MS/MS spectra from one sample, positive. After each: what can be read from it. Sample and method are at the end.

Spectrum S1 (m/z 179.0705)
Strong, >25%: m/z 137.0822, 147.0440 [C9H7O2+ (loss of CH4O)], 179.0691 [precursor]
Weak, <25%: m/z 55.0182 [C3H3O+], 57.0701, 73.0284 [C3H5O2+], 81.0699 [C6H9+ (loss of C4H2O3)], 91.0542 [C7H7+ (loss of C3H4O3)], 95.0493 [C6H7O+ (loss of C4H4O2)], 95.0604, 95.0855 [C7H11+ (loss of C3O3)], 105.0336 [C7H5O+ (loss of C3H6O2)], 105.0700 [C8H9+ (loss of C2H2O3)], 109.1012, 119.0492 [C8H7O+ (loss of C2H4O2)], 119.0854, 123.0441 [C7H7O2+ (loss of C3H4O)], 123.1168, 133.0648 [C9H9O+ (loss of CH2O2)], 133.1012, 137.0602 [C8H9O2+ (loss of C2H2O)], 151.0753 [C9H11O2+ (loss of CO)], 151.1116, 155.9748, 161.0597 [C10H9O2+ (loss of H2O)], 161.0959, 161.1323
Annotation: Composition C10H11O3+; not identified further. Confidence 1.00. Retention 5 s.

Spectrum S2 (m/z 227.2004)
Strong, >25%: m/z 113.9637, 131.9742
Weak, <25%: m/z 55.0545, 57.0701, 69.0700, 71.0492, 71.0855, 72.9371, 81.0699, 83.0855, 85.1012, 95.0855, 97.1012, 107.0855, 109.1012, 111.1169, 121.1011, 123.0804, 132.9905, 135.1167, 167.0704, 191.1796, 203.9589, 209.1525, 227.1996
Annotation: Ion C14H27O2+, likely [M+H]+ of C14H26O2; structure open. Much of the strong signal is not assigned to this ion. Retention 8 s.

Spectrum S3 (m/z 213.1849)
Strong, >25%: m/z 55.0546 [C4H7+], 57.0702 [C4H9+], 69.0700 [C5H9+], 71.0855 [C5H11+], 81.0700 [C6H9+], 83.0856 [C6H11+], 88.0757, 95.0855 [C7H11+], 97.1012 [C7H13+], 107.0856 [C8H11+], 121.1013, 153.0912, 167.0702, 213.1850 [precursor]
Weak, <25%: m/z 67.0544 [C5H7+], 71.0493 [C4H7O+], 85.0649 [C5H9O+], 93.0699 [C7H9+], 97.0648 [C6H9O+], 109.1014 [C8H13+], 111.0803 [C7H11O+], 111.1168 [C8H15+], 125.0594, 135.1167 [C10H15+ (loss of C3H10O2)], 153.0546, 177.1640 [C13H21+ (loss of 2 H2O)], 195.1013, 195.1376
Annotation: Ion C13H25O2+, likely [M+H]+ of C13H24O2; structure open. Confidence 0.78. Retention 7 s.

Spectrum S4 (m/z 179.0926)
Strong, >25%: m/z 137.0822 [C6H9N4+ (loss of C2H2O)], 147.0441
Weak, <25%: m/z 55.0182 [C3H3O+], 67.0544 [C5H7+], 73.0285, 81.0699 [C6H9+ (loss of C2H2N4O)], 91.0541, 95.0604 [C5H7N2+ (loss of C3H4N2O)], 95.0855, 105.0336, 105.0700, 109.1013, 119.0492, 123.0441, 123.1169, 133.0647, 133.1012, 137.0602, 138.0859, 151.0755, 151.1117, 155.9748, 161.0598, 161.0961, 179.0926 [precursor]
Annotation: Ion C8H11N4O+, likely [M+H]+ of C8H10N4O; structure open. This scan alone may not settle the call. Confidence 0.77. Retention 7 s.

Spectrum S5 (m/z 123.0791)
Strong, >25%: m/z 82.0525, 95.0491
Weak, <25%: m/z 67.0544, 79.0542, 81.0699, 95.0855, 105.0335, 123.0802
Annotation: Composition C8H11O+; not identified further. Retention 3 s.

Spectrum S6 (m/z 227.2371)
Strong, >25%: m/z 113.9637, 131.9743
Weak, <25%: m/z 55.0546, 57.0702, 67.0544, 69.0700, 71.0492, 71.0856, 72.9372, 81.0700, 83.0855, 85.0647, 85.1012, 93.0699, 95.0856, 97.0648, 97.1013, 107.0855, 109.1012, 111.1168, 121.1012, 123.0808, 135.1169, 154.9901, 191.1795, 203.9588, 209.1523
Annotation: Ion C15H31O+, likely [M+H]+ of C15H30O; structure open. Much of the strong signal is not assigned to this ion. Retention 11 s.

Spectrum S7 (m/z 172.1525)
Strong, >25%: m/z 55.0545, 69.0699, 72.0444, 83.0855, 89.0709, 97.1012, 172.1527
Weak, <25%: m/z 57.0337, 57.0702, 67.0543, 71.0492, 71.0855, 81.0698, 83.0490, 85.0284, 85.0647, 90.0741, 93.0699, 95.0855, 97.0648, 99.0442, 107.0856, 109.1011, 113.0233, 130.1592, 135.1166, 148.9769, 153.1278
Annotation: Ion C9H19N2O+, likely [M+H]+ of C9H18N2O; structure open. What was isolated is the M+1 isotope of that ion. Confidence 0.77. Retention 9 s.

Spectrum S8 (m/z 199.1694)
Strong, >25%: m/z 55.0546 [C4H7+], 57.0702 [C4H9+], 69.0700 [C5H9+], 74.0964, 81.0699 [C6H9+], 83.0855 [C6H11+], 85.0648 [C5H9O+], 93.0699 [C7H9+], 95.0492 [C6H7O+], 95.0855 [C7H11+], 97.1012 [C7H13+], 107.0856 [C8H11+ (loss of C4H12O2)], 111.1168 [C8H15+ (loss of C4H8O2)], 139.0390, 163.1482 [C12H19+ (loss of 2 H2O)], 181.0860, 199.1690 [precursor]
Weak, <25%: m/z 71.0492 [C4H7O+], 97.0648 [C6H9O+], 111.0805 [C7H11O+ (loss of C5H12O)], 121.1012 [C9H13+ (loss of C3H10O2)], 126.9720, 135.0806, 140.0469, 153.0910, 156.0417, 171.0654, 181.1588 [C12H21O+ (loss of H2O)]
Annotation: Ion C12H23O2+, likely [M+H]+ of C12H22O2; structure open. Confidence 0.87. Retention 5 s.

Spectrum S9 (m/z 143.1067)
Strong, >25%: m/z 55.0546 [C4H7+ (loss of C4H8O2)], 69.0699 [C5H9+ (loss of C3H6O2)], 71.0492 [C4H7O+ (loss of C4H8O)], 73.0284 [C3H5O2+ (loss of C5H10)], 83.0491 [C5H7O+ (loss of C3H8O)], 83.0855 [C6H11+ (loss of C2H4O2)], 85.0284 [C4H5O2+ (loss of C4H10)], 97.0649 [C6H9O+ (loss of C2H6O)], 97.1012 [C7H13+ (loss of CH2O2)], 107.0855 [C8H11+ (loss of 2 H2O)], 116.9719, 117.9796, 125.0960 [C8H13O+ (loss of H2O)], 143.1066 [precursor]
Weak, <25%: m/z 57.0337 [C3H5O+ (loss of C5H10O)], 57.0701 [C4H9+ (loss of C4H6O2)], 60.0447, 69.0336 [C4H5O+ (loss of C4H10O)], 79.0542 [C6H7+ (loss of C2H8O2)], 81.0699 [C6H9+ (loss of C2H6O2)], 85.0648 [C5H9O+ (loss of C3H6O)], 98.0600, 114.9562, 125.0234, 125.0596, 126.0549, 132.9666, 132.9766
Annotation: Ion C8H15O2+, likely [M+H]+ of C8H14O2; structure open. Confidence 0.76. Retention 7 s.

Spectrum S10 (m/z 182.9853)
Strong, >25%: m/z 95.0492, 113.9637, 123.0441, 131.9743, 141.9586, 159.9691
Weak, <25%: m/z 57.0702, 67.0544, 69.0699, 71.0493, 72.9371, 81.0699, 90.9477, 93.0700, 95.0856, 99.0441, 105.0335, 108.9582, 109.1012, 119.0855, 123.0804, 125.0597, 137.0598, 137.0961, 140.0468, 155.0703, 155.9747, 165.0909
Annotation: Probably not a sample metabolite as such: iron adduct ion, FeC5H7N2O2+. Confidence 0.88. Retention 5 s.

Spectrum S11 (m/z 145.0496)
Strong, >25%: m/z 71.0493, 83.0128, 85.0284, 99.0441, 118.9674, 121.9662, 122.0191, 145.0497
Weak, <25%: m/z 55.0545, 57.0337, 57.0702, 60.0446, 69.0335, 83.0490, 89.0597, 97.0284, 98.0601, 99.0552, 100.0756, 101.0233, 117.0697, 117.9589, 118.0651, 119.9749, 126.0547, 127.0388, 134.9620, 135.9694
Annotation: Composition C6H9O4+; not identified further. Retention 6 s.

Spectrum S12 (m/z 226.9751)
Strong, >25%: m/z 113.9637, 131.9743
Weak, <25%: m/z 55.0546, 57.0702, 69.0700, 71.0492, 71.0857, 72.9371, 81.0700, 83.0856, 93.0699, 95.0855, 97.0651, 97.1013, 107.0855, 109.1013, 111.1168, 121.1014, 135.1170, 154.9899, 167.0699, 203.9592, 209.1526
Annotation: Probably not a sample metabolite as such: iron adduct ion, FeC6H7N2O4+. Confidence 0.68. Retention 5 s.

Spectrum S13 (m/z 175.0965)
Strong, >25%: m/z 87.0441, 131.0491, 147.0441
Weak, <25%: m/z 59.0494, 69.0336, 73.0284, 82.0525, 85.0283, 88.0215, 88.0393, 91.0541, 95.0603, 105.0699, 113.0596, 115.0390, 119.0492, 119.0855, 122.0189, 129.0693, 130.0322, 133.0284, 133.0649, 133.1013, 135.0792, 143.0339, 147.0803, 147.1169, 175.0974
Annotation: Composition C8H15O4+; not identified further. This scan alone may not settle the call. Retention 8 s.

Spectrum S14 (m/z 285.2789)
Strong, >25%: m/z 57.0702 [C4H9+], 69.0700 [C5H9+], 71.0856 [C5H11+], 85.1012 [C6H13+], 89.0597, 103.0753 [C5H11O2+], 285.2786 [precursor]
Weak, <25%: m/z 55.0546 [C4H7+], 67.0544 [C5H7+], 81.0700 [C6H9+], 83.0491 [C5H7O+], 83.0855 [C6H11+], 93.0698 [C7H9+], 95.0856 [C7H11+], 97.0648 [C6H9O+], 97.1012 [C7H13+], 101.0597 [C5H9O2+], 107.0855 [C8H11+], 109.1012 [C8H13+], 111.0803 [C7H11O+], 113.0595, 117.0907 [C6H13O2+], 121.1009 [C9H13+], 123.1166 [C9H15+], 125.0961 [C8H13O+], 135.1167 [C10H15+], 139.1117 [C9H15O+], 149.1325 [C11H17+]
Annotation: Tentatively the lipid FA 16:0 ethyl ester (C18H36O2, [M+H]+). Confidence 0.53. Retention 6 s.

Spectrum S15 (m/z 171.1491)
Strong, >25%: m/z 72.0444 [C3H6NO+ (loss of C6H13N)], 83.0855 [C6H11+ (loss of C3H8N2O)], 89.0709 [C3H9N2O+ (loss of C6H10)], 171.1494 [precursor]
Weak, <25%: m/z 55.0546 [C4H7+], 57.0702 [C4H9+], 67.0543 [C5H7+], 69.0700 [C5H9+], 71.0492 [C4H7O+], 71.0856 [C5H11+], 81.0699 [C6H9+ (loss of C3H10N2O)], 83.0491 [C5H7O+ (loss of C4H12N2)], 93.0699 [C7H9+ (loss of C2H10N2O)], 95.0855 [C7H11+ (loss of C2H8N2O)], 97.0649 [C6H9O+ (loss of C3H10N2)], 97.1012 [C7H13+ (loss of C2H6N2O)], 107.0855 [C8H11+ (loss of CH8N2O)], 111.0440, 111.0805 [C7H11O+ (loss of C2H8N2)], 111.1169 [C8H15+ (loss of CH4N2O)], 125.0598, 125.0960 [C8H13O+ (loss of CH6N2)], 130.1590, 135.1169, 139.0390, 147.9691, 153.0911, 153.1273
Annotation: Ion C9H19N2O+, likely [M+H]+ of C9H18N2O; structure open. This scan alone may not settle the call. Confidence 0.79. Retention 3 s.

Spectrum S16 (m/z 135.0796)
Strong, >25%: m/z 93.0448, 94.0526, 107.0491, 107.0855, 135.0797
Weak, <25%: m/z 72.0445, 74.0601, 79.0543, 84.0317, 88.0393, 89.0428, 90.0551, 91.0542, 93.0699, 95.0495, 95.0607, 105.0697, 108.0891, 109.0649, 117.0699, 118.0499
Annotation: Precursor loses CO to 107.0855, C2H4 to 107.0491, C2H2O to 93.0699. Small ions: 117.0699 C9H9+, 107.0855 C8H11+, 107.0491 C7H7O+, 105.0697 C8H9+, 95.0607 C5H7N2+, 95.0495 C6H7O+, 93.0699 C7H9+, 93.0448 C5H5N2+, 91.0542 C7H7+, 79.0543 C6H7+. Often a marker: 91.0542 (benzyl or tropylium); isomers are possible. Retention 4 s.

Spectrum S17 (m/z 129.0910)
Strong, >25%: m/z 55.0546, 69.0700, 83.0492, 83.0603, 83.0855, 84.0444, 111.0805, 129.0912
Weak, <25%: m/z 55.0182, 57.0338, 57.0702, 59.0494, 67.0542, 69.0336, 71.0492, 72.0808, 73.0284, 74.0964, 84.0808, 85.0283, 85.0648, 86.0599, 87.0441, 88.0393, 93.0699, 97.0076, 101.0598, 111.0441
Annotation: Precursor loses H2O to 111.0805, CH2O2 to 83.0855, C2H6O to 83.0492, C2H4O2 to 69.0700. Small ions: 111.0805 C7H11O+, 101.0598 C5H9O2+, 87.0441 C4H7O2+, 86.0599 C4H8NO+, 85.0648 C5H9O+, 85.0283 C4H5O2+, 84.0808 C5H10N+, 84.0444 C4H6NO+, 83.0855 C6H11+, 83.0603 C4H7N2+, 83.0492 C5H7O+, 73.0284 C3H5O2+, 72.0808 C4H10N+, 71.0492 C4H7O+, 69.0700 C5H9+, 69.0336 C4H5O+, 67.0542 C5H7+, 59.0494 C3H7O+, 57.0702 C4H9+, 57.0338 C3H5O+, 55.0546 C4H7+, 55.0182 C3H3O+. Often a marker: 84.0808 (lysine or pipecolate immonium), 84.0444 (glutamate or glutamine fragment); isomers are possible. Retention 6 s.

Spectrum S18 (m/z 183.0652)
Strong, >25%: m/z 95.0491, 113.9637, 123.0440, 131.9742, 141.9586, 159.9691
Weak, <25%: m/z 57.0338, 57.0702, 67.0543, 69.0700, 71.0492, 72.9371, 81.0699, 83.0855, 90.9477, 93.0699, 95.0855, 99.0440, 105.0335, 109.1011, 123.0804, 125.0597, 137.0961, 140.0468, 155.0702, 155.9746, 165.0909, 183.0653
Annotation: Ion C9H11O4+, likely [M+H]+ of C9H10O4; structure open. Much of the strong signal is not assigned to this ion. Retention 7 s.

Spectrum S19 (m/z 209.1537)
Strong, >25%: m/z 55.0182 [C3H3O+], 107.0856 [C8H11+], 121.1012 [C9H13+ (loss of C4H8O2)], 149.0598, 151.1117 [C10H15O+ (loss of C3H6O)], 177.0548, 191.1432 [C13H19O+ (loss of H2O)], 209.1534 [precursor]
Weak, <25%: m/z 69.0700 [C5H9+], 71.0492 [C4H7O+], 81.0700 [C6H9+], 93.0699 [C7H9+], 95.0490 [C6H7O+], 95.0855 [C7H11+], 97.0648 [C6H9O+], 99.0441 [C5H7O2+], 109.0649 [C7H9O+], 109.1012 [C8H13+], 121.0647 [C8H9O+ (loss of C5H12O)], 123.0804 [C8H11O+ (loss of C5H10O)], 133.1011 [C10H13+ (loss of C3H8O2)], 135.0802 [C9H11O+ (loss of C4H10O)], 135.1168 [C10H15+ (loss of C3H6O2)], 149.0961 [C10H13O+ (loss of C3H8O)], 149.1323 [C11H17+ (loss of C2H4O2)], 173.1325 [C13H17+ (loss of 2 H2O)], 191.0704, 191.1070
Annotation: Ion C13H21O2+, likely [M+H]+ of C13H20O2; structure open. Confidence 0.83. Retention 6 s.

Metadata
Source given for the study: built environment
Instrument: Q Exactive
Sample metadata: material: metal surface swab; surface location: stair_handrail; method: C18 positive ESI Q Exactive Plus; extract: 50% ethanol; setting: teaching building
Study: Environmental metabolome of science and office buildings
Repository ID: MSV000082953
